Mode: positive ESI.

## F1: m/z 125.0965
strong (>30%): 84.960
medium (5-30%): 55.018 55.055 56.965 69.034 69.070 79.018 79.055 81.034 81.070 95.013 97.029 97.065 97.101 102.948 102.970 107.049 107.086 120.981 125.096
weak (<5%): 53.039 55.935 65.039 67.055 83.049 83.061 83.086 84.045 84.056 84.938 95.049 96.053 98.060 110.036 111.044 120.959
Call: C8H13O+; most likely C8H12O as [M+H]+. No structure assigned. Some main peaks are unassigned, so the spectrum may be mixed. RT = 9.0 min

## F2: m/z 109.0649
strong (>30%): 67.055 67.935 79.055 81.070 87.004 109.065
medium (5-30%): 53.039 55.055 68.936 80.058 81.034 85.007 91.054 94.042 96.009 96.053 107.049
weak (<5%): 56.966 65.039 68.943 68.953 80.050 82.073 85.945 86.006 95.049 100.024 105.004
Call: C7H9O+; most likely C7H8O as [M+H]+. No structure assigned. Estimated probability 0.89. RT = 9.0 min.
Fragment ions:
  53.039 = C4H5+ loss of C3H4O
  55.055 = C4H7+ loss of C3H2O
  67.055 = C5H7+ loss of C2H2O
  79.055 = C6H7+ loss of CH2O
  81.034 = C5H5O+ loss of C2H4
  81.070 = C6H9+ loss of CO
  91.054 = C7H7+ loss of H2O
  94.042 = C6H6O+•
  95.049 = C6H7O+ loss of CH2
  109.065 = C7H9O+ (precursor)

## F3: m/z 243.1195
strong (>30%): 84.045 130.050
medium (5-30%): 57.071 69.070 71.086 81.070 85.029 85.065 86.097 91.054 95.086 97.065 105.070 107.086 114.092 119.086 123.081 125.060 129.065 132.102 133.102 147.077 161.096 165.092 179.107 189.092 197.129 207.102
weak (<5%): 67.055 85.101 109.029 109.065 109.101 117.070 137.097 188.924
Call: Small ions: 133.102 C10H13+, 119.086 C9H11+, 107.086 C8H11+, 105.070 C8H9+, 91.054 C7H7+, 85.065 C5H9O+, 81.070 C6H9+, 71.086 C5H11+, 69.070 C5H9+, 57.071 C4H9+. RT = 8.9 min

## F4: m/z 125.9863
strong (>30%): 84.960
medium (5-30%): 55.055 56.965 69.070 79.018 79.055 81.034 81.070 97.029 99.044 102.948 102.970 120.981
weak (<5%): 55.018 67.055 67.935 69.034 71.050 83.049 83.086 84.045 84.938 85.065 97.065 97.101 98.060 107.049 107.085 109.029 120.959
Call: Likely inorganic or metal-containing ion. A better scan would help confirm this. Estimated probability 0.78. RT = 9.0 min

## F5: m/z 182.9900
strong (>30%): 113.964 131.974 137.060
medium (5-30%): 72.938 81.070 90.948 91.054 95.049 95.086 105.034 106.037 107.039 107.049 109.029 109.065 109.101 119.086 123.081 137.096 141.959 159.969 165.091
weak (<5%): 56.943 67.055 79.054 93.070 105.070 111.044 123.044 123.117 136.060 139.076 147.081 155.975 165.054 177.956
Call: Likely inorganic or metal-containing ion. A better scan would help confirm this. Estimated probability 0.78. RT = 8.9 min

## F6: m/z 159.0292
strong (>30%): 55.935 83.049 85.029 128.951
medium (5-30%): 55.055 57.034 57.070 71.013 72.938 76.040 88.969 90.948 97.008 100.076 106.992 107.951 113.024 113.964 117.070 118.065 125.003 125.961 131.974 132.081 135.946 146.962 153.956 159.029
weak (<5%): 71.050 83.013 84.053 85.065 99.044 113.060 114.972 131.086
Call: Ion formula probably C6H7O5+. This spectrum alone may not be enough to confirm it. Some main peaks are unassigned, so the spectrum may be mixed. RT = 9.0 min

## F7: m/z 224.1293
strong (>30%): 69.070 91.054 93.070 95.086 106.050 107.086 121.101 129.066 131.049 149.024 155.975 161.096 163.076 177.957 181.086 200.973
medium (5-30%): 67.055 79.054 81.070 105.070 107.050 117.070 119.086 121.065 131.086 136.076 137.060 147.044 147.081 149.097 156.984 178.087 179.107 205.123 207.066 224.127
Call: Ion formula probably C12H18NO3+. Estimated probability 0.69. RT = 8.9 min.
Fragment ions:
  67.055 = C5H7+ loss of C7H11NO3
  69.070 = C5H9+ loss of C7H9NO3
  79.054 = C6H7+ loss of C6H11NO3
  81.070 = C6H9+ loss of C6H9NO3
  91.054 = C7H7+ loss of C5H11NO3
  93.070 = C7H9+ loss of C5H9NO3
  95.086 = C7H11+ loss of C5H7NO3
  105.070 = C8H9+ loss of C4H9NO3
  107.050 = C7H7O+ loss of C5H11NO2
  107.086 = C8H11+ loss of C4H7NO3
  117.070 = C9H9+ loss of C3H9NO3
  119.086 = C9H11+ loss of C3H7NO3
  121.065 = C8H9O+ loss of C4H9NO2
  121.101 = C9H13+ loss of C3H5NO3
  131.049 = C9H7O+ loss of C3H11NO2
  131.086 = C10H11+ loss of C2H7NO3
  137.060 = C8H9O2+ loss of C4H9NO
  147.044 = C9H7O2+ loss of C3H11NO
  147.081 = C10H11O+ loss of C2H7NO2
  149.097 = C10H13O+ loss of C2H5NO2
  161.096 = C11H13O+ loss of CH5NO2
  163.076 = C10H11O2+ loss of C2H7NO
  178.087 = C10H12NO2+ loss of C2H6O
  179.107 = C11H15O2+ loss of CH3NO
  181.086 = C10H13O3+ loss of C2H5N
  224.127 = C12H18NO3+ (precursor)

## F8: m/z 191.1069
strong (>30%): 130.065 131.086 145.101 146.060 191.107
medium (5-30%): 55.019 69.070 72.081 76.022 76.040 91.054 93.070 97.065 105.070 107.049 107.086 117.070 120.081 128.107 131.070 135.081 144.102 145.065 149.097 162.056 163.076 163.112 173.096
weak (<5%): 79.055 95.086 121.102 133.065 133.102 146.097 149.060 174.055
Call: Ion formula C12H15O2+; adduct and structure open. May be an in-source fragment. RT = 8.9 min

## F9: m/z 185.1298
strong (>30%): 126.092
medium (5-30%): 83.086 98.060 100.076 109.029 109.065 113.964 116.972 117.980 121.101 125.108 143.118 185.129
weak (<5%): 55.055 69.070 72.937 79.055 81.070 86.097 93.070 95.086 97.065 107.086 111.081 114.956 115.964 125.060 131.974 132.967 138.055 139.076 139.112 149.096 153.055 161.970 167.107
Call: C9H17N2O2+; most likely C9H16N2O2 as [M+H]+. No structure assigned. Estimated probability 0.81. RT = 8.9 min.
Fragment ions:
  69.070 = C5H9+ loss of C4H8N2O2
  81.070 = C6H9+ loss of C3H8N2O2
  83.086 = C6H11+ loss of C3H6N2O2
  93.070 = C7H9+ loss of C2H8N2O2
  98.060 = C5H8NO+ loss of C4H9NO
  100.076 = C5H10NO+ loss of C4H7NO
  107.086 = C8H11+ loss of CH6N2O2
  109.065 = C7H9O+ loss of C2H8N2O
  125.108 = C7H13N2+ loss of C2H4O2
  126.092 = C7H12NO+ loss of C2H5NO
  143.118 = C7H15N2O+ loss of C2H2O
  185.129 = C9H17N2O2+ (precursor)
Structure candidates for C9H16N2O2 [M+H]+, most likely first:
  N-[3-(2-oxopyrrolidin-1-yl)propyl]acetamide, CC(=O)NCCCN1CCCC1=O (24%)
  not listed (76%)

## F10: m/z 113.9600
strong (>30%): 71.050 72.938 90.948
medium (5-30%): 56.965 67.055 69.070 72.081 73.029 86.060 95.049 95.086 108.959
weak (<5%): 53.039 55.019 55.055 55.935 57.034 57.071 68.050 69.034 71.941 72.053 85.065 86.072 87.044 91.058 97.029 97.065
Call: Likely inorganic or metal-containing ion. A better scan would help confirm this. Estimated probability 0.78. RT = 8.9 min

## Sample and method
Organism: Homo sapiens
MS platform: Q Exactive
Preparation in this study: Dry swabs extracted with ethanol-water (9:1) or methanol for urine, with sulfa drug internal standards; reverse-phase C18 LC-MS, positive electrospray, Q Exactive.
Method: C18 positive ESI, Q Exactive
Clinical group: healthy
Material: urine
Extract: methanol
Title: Amerindians UrbanizationGradient
Tags: feces, urine, skin, urban
Repository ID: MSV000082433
